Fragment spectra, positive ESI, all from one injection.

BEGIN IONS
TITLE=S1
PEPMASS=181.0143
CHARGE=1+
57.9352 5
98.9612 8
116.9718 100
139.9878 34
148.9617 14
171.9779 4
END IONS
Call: Likely inorganic or metal-containing ion. Confidence 0.80. Retention 693 s.

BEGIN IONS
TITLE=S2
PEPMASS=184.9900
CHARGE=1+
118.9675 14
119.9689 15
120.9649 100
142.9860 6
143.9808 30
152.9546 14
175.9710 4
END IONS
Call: Likely inorganic or metal-containing ion. Confidence 0.80. Retention 693 s.

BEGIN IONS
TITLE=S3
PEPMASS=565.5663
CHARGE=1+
281.2945 32 C18H37N2+
282.2780 100 C18H36NO+
283.2815 12
299.3049 24 C18H39N2O+
309.3257 29 C20H41N2+
310.3088 89 C20H40NO+
311.3128 13
327.3364 23 C20H43N2O+
565.5657 5 C36H73N2O2+ (precursor)
END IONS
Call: [M+H]+ of C36H72N2O2; a weak lead is N-[2-(hexadecanoylamino)ethyl]octadecanamide, CCCCCCCCCCCCCCCCCC(=O)NCCNC(=O)CCCCCCCCCCCCCCC or something close to it. Likely class: Fatty Acyls. Confidence 0.52. Retention 697 s.
Possible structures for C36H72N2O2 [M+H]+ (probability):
N-[2-(hexadecanoylamino)ethyl]octadecanamide, CCCCCCCCCCCCCCCCCC(=O)NCCNC(=O)CCCCCCCCCCCCCCC 43%
not listed 57%

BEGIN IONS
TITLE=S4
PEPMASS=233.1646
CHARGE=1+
51.9245 4
75.1106 4
90.0112 3
148.1120 16 C10H14N+ (C4H7NO lost)
174.1278 19 C12H16N+ (C2H5NO lost)
233.1650 100 C14H21N2O+ (precursor)
END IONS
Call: Ion C14H21N2O+, likely [M+H]+ of C14H20N2O; structure open. Confidence 0.89. Retention 698 s.

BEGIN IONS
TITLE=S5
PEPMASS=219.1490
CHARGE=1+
62.0613 4
79.9492 4
134.0967 4 C9H12N+ (C4H7NO lost)
148.1123 19 C10H14N+ (C3H5NO lost)
155.9331 4
174.1273 6 C12H16N+ (CH3NO lost)
219.1491 100 C13H19N2O+ (precursor)
END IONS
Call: Ion C13H19N2O+, likely [M+H]+ of C13H18N2O; structure open. Confidence 0.79. Retention 702 s.

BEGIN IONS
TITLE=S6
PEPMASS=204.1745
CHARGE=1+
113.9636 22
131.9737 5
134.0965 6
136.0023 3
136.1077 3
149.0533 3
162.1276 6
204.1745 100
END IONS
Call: Tentative composition C14H22N+. A better scan would help confirm this. Retention 702 s.

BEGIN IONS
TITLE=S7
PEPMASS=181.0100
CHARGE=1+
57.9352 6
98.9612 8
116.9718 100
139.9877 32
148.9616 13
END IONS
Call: Likely inorganic or metal-containing ion. Confidence 0.80. Retention 703 s.

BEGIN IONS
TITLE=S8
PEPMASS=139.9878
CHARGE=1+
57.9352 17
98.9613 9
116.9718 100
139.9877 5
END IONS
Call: Likely inorganic or metal-containing ion. Confidence 0.80. Retention 711 s.

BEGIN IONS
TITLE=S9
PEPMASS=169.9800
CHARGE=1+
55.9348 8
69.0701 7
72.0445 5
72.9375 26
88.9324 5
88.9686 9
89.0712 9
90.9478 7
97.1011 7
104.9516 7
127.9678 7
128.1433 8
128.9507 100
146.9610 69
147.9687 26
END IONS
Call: Likely inorganic or metal-containing ion. Confidence 0.80. Retention 712 s.

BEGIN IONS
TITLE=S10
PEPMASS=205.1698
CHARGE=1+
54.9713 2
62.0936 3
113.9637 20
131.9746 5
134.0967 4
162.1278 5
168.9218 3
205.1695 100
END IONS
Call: Tentative composition C13H21N2+. This ion alone may not settle the call. Retention 713 s.

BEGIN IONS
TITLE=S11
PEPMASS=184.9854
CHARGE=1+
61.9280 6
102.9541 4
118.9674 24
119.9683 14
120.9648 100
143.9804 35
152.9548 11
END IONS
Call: Likely inorganic or metal-containing ion. Confidence 0.80. Retention 713 s.

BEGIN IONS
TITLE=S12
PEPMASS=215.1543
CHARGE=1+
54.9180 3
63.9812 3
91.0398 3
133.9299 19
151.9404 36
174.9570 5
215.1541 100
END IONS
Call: Likely inorganic or metal-containing ion. Confidence 0.80. Retention 714 s.

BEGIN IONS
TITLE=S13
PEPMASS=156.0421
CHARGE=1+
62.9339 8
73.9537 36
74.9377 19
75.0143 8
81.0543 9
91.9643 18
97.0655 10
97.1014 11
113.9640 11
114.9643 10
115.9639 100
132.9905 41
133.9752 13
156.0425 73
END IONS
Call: Likely inorganic or metal-containing ion. Confidence 0.80. Retention 714 s.

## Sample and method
Instrument: Q Exactive
Run type: blank
Method: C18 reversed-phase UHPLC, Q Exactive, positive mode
Study: SEED - Rat Cecum
